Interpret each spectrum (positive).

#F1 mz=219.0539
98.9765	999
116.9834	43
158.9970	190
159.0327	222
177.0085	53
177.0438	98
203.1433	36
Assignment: Likely metal adduct ion. Estimated probability 0.60. Observed at 5.0 min.

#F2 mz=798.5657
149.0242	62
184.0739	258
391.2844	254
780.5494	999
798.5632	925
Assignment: Composition C44H81NO9P+; not identified further. Observed at 5.0 min.

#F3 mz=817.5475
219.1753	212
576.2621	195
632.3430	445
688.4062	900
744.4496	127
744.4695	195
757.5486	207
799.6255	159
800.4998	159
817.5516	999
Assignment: Best ion formula, uncertain: C48H73N4O7+. A better scan would help confirm this. Observed at 5.2 min.

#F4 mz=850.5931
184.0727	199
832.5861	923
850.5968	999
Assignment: Probably PC 40:6;O, C48H84NO9P, as [M+H]+. A better scan would help confirm this. Estimated probability 0.79. Observed at 5.2 min.
Fragment ions: 850.5968 = C48H85NO9P+ precursor; 832.5861 = C48H83NO8P+ loss of H2O; 184.0727 = C9H12O4+•

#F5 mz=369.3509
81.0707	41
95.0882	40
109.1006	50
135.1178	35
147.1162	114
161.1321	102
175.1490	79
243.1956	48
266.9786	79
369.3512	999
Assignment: Composition C27H45+; not identified further. Observed at 5.4 min.

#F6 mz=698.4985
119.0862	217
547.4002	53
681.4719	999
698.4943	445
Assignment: Best ion formula, uncertain: C42H68NO7+. Estimated probability 0.58. Observed at 6.2 min.
Candidates for C42H64O7 [M+NH4]+, with the chance of each: CCCCCCCCCCCCCCCCCC(=O)OCC(O)C1OC(c2ccc(C)c(C)c2)OC2COC(c3ccc(C)c(C)c3)OC21: 0.14; something else: 0.86
Fragment ions: 698.4943 = C42H68NO7+ precursor; 681.4719 = C42H65O7+ loss of NH3; 547.4002 = C33H55O6+; 119.0862 = C9H11+

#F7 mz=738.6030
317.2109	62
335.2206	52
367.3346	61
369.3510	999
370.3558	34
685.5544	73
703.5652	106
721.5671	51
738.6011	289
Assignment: [M+NH4]+ of C47H76O5; a weak lead is CCCCCC(O)C=CC1C(O)CC(=O)C1CC=CCCCC(=O)OC1CCC2(C)C(=CCC3C2CCC2(C)C(C(C)CCCC(C)C)CCC32)C1 or something close to it. Estimated probability 0.51. Observed at 7.3 min.
Candidates for C47H76O5 [M+NH4]+, with the chance of each: CCCCCC(O)C=CC1C(O)CC(=O)C1CC=CCCCC(=O)OC1CCC2(C)C(=CCC3C2CCC2(C)C(C(C)CCCC(C)C)CCC32)C1: 0.30; something else: 0.70
Fragment ions: 738.6011 = C47H80NO5+ precursor; 703.5652 = C47H75O4+ loss of H2O + NH3; 685.5544 = C47H73O3+ loss of 2 H2O + NH3; 369.3510 = C27H45+; 317.2109 = C20H29O3+

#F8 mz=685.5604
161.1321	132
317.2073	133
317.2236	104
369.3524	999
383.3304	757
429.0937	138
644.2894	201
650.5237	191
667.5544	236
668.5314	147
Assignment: Mass differences fit H2O to 667.5544, H2O + NH3 to 650.5237. No formula scored well. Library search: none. Observed at 7.4 min.

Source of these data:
Sample metadata: run type: pooled QC; method: reversed phase LC-QTOF
Dataset: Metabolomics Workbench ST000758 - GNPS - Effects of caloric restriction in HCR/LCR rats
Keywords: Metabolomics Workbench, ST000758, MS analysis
